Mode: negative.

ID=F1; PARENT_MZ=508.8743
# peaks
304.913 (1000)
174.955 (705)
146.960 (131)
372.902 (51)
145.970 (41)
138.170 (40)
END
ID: Likely inorganic or metal-containing ion. (p = 0.80). Observed at 616 s. CE 35.

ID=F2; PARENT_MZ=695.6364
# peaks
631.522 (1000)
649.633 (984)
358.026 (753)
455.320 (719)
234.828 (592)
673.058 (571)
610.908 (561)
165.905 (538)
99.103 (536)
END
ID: Tentative composition C43H84NO5-. The selected precursor is its M+1 isotope peak. Observed at 616 s. CE 35.

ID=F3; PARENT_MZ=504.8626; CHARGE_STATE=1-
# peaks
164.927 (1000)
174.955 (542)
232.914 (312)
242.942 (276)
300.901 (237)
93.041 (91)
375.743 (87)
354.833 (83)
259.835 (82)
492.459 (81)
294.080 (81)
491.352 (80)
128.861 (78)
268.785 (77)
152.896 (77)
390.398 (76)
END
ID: Likely inorganic or metal-containing ion. (p = 0.80). Observed at 616 s. CE 35.

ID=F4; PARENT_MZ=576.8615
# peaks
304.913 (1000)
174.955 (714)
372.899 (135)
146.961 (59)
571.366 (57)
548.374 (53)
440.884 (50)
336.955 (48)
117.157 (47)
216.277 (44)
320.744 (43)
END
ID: Likely inorganic or metal-containing ion. (p = 0.80). Observed at 617 s. CE 35.

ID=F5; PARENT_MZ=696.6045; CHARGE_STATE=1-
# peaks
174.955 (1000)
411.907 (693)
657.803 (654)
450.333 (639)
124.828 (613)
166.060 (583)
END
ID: Likely inorganic or metal-containing ion. (p = 0.65). Observed at 617 s. CE 35.

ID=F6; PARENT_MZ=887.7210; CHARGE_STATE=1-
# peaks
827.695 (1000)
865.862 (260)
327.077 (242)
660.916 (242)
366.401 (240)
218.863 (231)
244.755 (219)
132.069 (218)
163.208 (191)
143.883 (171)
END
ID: A weak lead: SM 44:1;O2, C49H99N2O6P, [M+HCOO]-. Observed at 617 s. CE 35.

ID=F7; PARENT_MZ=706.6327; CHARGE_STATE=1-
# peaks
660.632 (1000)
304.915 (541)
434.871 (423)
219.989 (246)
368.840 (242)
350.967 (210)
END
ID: C44H84NO5-; most likely C43H83NO3 as [M+HCOO]-. No structure assigned. Much of the strong signal is not assigned to this ion. Observed at 617 s. CE 35.

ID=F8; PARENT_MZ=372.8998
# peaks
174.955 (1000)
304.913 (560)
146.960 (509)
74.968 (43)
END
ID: Likely inorganic or metal-containing ion. (p = 0.80). Observed at 618 s. CE 35.

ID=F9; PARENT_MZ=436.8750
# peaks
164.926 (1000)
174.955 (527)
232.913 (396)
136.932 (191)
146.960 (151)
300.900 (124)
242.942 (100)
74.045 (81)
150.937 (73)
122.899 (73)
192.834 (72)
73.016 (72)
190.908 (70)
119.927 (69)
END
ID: Likely inorganic or metal-containing ion. (p = 0.80). Observed at 618 s. CE 35.

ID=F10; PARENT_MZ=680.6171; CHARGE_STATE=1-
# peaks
634.613 (1000) [C41H80NO3- (loss of CH2O2)]
378.372 (261) [C25H48NO-]
98.968 (114)
559.496 (105)
658.460 (101)
110.946 (95)
271.799 (94)
END
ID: Tentative composition C42H82NO5-. A better scan would help confirm this. (p = 0.83). Observed at 618 s. CE 35.

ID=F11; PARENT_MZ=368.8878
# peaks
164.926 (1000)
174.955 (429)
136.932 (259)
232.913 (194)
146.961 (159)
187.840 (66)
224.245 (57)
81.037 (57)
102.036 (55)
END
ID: Likely inorganic or metal-containing ion. (p = 0.80) The spectrum may be mixed. Observed at 618 s. CE 35.

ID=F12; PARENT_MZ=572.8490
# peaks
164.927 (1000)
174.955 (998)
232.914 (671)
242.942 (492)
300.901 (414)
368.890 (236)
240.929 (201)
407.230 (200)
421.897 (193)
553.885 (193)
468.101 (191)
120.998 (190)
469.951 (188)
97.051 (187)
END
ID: Likely inorganic or metal-containing ion. (p = 0.80). Observed at 619 s. CE 35.

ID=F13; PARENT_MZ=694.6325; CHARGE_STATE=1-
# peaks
648.627 (1000) [C42H82NO3- (loss of CH2O2)]
648.535 (309)
630.524 (283)
378.373 (157) [C25H48NO-]
392.388 (118) [C26H50NO-]
631.940 (101)
155.197 (101)
304.963 (99)
224.101 (96)
183.138 (96) [C11H19O2-]
658.352 (95)
105.860 (94)
175.186 (93)
138.185 (90)
198.015 (88)
99.040 (88)
362.430 (88)
END
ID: Composition C43H84NO5-; not identified further. Likely class: Sphingolipids. A better scan would help confirm this. (p = 0.92). Observed at 619 s. CE 35.

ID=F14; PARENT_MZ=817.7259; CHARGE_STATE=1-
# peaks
253.216 (1000) [C16H29O2-]
817.724 (933) [C52H97O6- precursor]
299.257 (236) [C18H35O3-]
371.954 (210)
281.248 (199) [C18H33O2-]
577.782 (192)
361.023 (192)
675.040 (182)
442.887 (174)
204.107 (172)
104.011 (109)
END
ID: Tentative composition C52H97O6-. Observed at 619 s. CE 35.

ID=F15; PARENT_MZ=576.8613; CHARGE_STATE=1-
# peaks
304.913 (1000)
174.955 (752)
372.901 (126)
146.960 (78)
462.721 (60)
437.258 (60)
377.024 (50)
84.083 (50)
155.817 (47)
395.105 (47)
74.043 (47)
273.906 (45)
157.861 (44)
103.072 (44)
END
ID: Likely inorganic or metal-containing ion. (p = 0.80). Observed at 620 s. CE 35.

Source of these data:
Organism: Homo sapiens
Acquired on: Obitrap ID-X Tribrid
Decomposition stage: Skeletonised
Material: tibial bone
Clinical group: deceased body donor
Time: 790 days post-mortem
Method: HILIC, negative ESI, metabolomics
Study: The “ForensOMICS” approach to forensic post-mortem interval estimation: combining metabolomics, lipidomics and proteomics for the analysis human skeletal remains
